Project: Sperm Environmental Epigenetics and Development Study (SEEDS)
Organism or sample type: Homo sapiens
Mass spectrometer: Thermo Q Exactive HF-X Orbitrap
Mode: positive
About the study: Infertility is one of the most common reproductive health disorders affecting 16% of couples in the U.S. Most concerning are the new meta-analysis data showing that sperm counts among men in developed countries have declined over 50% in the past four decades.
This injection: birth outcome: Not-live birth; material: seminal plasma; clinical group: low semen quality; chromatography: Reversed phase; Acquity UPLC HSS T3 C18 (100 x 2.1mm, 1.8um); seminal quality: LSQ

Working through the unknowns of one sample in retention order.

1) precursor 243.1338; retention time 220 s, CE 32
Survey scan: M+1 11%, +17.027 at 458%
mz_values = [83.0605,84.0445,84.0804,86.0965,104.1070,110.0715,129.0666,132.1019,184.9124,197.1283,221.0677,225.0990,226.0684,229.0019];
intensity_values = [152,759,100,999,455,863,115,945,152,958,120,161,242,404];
label = ["C4H7N2+","C4H6NO+","C5H10N+","C5H12N+","C5H14NO+","","C5H9N2O2+","C6H14NO2+","","C10H17N2O2+ loss of CH2O2","","C11H15NO4+•","",""]
Call: C11H19N2O4+; most likely C11H18N2O4 as [M+H]+. No structure assigned. Likely class: Carboxylic acids and derivatives.
Ranked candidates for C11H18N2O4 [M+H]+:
Pyroglutamylleucine, CC(C)CC(NC(=O)C1CCC(=O)N1)C(=O)O, p=0.14
PyroglutamylIsoleucine, CCC(C)C(NC(=O)C1CCC(=O)N1)C(=O)O, p=0.05
not listed, p=0.81

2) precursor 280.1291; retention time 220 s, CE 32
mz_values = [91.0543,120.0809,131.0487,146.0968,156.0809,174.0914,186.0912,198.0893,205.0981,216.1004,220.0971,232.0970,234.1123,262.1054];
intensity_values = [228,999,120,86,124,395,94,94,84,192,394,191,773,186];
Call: Low-mass fragments fit 156.0809 C11H10N+, 146.0968 C10H12N+, 120.0809 C8H10N+, 91.0543 C7H7+. Often a marker: 120.0809 (phenylalanine immonium), 91.0543 (benzyl or tropylium); isomers are possible. The spectrum may be mixed.

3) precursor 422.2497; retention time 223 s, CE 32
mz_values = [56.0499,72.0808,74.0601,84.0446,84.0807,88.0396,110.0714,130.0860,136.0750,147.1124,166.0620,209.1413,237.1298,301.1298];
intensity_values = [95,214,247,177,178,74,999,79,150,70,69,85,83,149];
label = ["C3H6N+","C4H10N+","C3H8NO+","C4H6NO+","C5H10N+","C3H6NO2+","C5H8N3+","C6H12NO2+","C8H10NO+","C6H15N2O2+","C7H8N3O2+","","",""]
Call: C18H36N3O8+; most likely C18H35N3O8 as [M+H]+. No structure assigned. Likely class: Carboxylic acids and derivatives. This scan alone may not settle the call. The spectrum may be mixed.

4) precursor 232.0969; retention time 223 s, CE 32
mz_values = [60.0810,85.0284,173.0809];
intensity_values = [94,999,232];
label = ["","C4H5O2+",""]
Call: Best ion formula, uncertain: C13H14NO3+. The spectrum may be mixed.

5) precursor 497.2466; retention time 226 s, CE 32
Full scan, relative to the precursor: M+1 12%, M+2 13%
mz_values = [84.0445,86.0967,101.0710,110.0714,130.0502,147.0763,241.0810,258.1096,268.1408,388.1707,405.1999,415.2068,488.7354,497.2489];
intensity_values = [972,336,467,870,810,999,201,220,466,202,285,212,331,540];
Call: Low-mass fragments fit 147.0763 C5H11N2O3+, 130.0502 C5H8NO3+, 110.0714 C5H8N3+, 101.0710 C4H9N2O+, 86.0967 C5H12N+, 84.0445 C4H6NO+. Often a marker: 110.0714 (histidine immonium), 86.0967 (leucine or isoleucine immonium), 84.0445 (glutamate or glutamine fragment); isomers are possible.

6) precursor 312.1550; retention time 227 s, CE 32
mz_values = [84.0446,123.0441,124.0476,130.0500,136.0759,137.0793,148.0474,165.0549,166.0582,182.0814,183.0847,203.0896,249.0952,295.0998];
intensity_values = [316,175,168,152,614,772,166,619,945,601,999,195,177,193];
label = ["C4H6NO+","C7H7O2+","","C5H8NO3+","C8H10NO+","","","C9H9O3+","","C9H12NO3+","","","",""]
Call: C14H22N3O5+; most likely C14H21N3O5 as [M+H]+. No structure assigned. This scan alone may not settle the call. The spectrum may be mixed.

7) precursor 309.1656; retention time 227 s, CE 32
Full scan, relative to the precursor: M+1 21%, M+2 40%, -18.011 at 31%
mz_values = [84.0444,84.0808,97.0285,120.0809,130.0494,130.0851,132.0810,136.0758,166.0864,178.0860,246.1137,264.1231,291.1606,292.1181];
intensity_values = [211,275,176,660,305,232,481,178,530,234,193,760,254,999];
label = ["C4H6NO+","C5H10N+","C5H5O2+","C8H10N+","C5H8NO3+","","C9H10N+","C8H10NO+","C9H12NO2+","C10H12NO2+","","","",""]
Call: C12H25N2O7+; most likely C12H24N2O7 as [M+H]+. No structure assigned. This scan alone may not settle the call.
Ranked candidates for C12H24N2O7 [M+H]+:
fructosyl-lysine, NC(CCCCNCC(=O)C(O)C(O)C(O)CO)C(=O)O, p=0.20
NCCCCC(NCC1(O)OC(CO)C(O)C1O)C(=O)O, p=0.03
not listed, p=0.77

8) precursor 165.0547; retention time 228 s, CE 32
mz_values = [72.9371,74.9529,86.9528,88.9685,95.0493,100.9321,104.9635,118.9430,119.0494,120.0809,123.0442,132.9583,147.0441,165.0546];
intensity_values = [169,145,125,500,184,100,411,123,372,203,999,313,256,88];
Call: Losses from the precursor: C2H2O to 123.0442, CH2O2 to 119.0494. Low-mass fragments fit 123.0442 C7H7O2+, 95.0493 C6H7O+. The spectrum may be mixed.

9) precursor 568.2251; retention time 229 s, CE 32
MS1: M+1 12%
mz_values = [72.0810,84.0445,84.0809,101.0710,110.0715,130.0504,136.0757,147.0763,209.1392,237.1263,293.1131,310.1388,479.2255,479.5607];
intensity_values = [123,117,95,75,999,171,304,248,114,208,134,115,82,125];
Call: Low-mass fragments fit 147.0763 C5H11N2O3+, 136.0757 C8H10NO+, 130.0504 C5H8NO3+, 110.0715 C5H8N3+, 101.0710 C4H9N2O+, 84.0809 C5H10N+, 84.0445 C4H6NO+, 72.0810 C4H10N+. Often a marker: 136.0757 (tyrosine immonium), 110.0715 (histidine immonium); isomers are possible. Ranked ion formulas (unconfirmed): C24H34N5O11+ (score 0.23, explains 84%).

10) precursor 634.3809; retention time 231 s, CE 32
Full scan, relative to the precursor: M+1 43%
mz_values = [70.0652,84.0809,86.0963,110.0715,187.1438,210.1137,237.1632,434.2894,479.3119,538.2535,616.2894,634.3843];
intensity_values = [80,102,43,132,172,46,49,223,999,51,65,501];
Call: Low-mass fragments fit 110.0715 C5H8N3+, 84.0809 C5H10N+, 70.0652 C4H8N+.

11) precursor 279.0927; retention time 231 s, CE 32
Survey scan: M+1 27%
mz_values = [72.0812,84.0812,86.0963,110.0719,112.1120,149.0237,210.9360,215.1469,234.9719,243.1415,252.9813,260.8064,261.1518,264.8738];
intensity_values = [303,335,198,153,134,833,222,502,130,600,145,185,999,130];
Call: Low-mass fragments fit 86.0963 C5H12N+, 84.0812 C5H10N+, 72.0812 C4H10N+. Often a marker: 86.0963 (leucine or isoleucine immonium), 84.0812 (lysine or pipecolate immonium); isomers are possible.

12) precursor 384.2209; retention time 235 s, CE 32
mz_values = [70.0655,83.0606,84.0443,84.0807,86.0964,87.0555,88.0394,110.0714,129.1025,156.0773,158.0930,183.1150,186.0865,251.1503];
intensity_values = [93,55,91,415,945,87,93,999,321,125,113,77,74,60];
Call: Low-mass fragments fit 156.0773 C6H10N3O2+, 129.1025 C6H13N2O+, 110.0714 C5H8N3+, 88.0394 C3H6NO2+, 87.0555 C3H7N2O+, 86.0964 C5H12N+, 84.0807 C5H10N+, 84.0443 C4H6NO+, 83.0606 C4H7N2+, 70.0655 C4H8N+. Often a marker: 110.0714 (histidine immonium), 86.0964 (leucine or isoleucine immonium), 84.0807 (lysine or pipecolate immonium); isomers are possible. The spectrum may be mixed.

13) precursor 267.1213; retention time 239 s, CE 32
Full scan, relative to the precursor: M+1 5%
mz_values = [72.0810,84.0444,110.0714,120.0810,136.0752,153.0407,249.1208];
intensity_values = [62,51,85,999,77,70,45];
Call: Low-mass fragments fit 120.0810 C8H10N+, 110.0714 C5H8N3+, 84.0444 C4H6NO+, 72.0810 C4H10N+. Often a marker: 120.0810 (phenylalanine immonium); isomers are possible.

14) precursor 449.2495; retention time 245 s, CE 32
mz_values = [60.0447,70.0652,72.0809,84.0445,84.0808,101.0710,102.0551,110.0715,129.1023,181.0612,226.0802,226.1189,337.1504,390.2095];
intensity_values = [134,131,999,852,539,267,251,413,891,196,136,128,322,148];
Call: Low-mass fragments fit 129.1023 C6H13N2O+, 110.0715 C5H8N3+, 102.0551 C4H8NO2+, 101.0710 C4H9N2O+, 84.0808 C5H10N+, 84.0445 C4H6NO+, 72.0809 C4H10N+, 70.0652 C4H8N+, 60.0447 C2H6NO+. Often a marker: 110.0715 (histidine immonium), 84.0808 (lysine or pipecolate immonium), 84.0445 (glutamate or glutamine fragment); isomers are possible. The spectrum may be mixed.

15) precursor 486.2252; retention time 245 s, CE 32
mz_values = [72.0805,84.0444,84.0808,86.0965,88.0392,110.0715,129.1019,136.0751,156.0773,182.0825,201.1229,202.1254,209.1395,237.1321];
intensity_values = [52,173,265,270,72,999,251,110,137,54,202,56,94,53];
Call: Low-mass fragments fit 156.0773 C6H10N3O2+, 129.1019 C6H13N2O+, 110.0715 C5H8N3+, 88.0392 C3H6NO2+, 86.0965 C5H12N+, 84.0808 C5H10N+, 84.0444 C4H6NO+, 72.0805 C4H10N+. Often a marker: 110.0715 (histidine immonium), 86.0965 (leucine or isoleucine immonium), 84.0808 (lysine or pipecolate immonium); isomers are possible. The spectrum may be mixed.
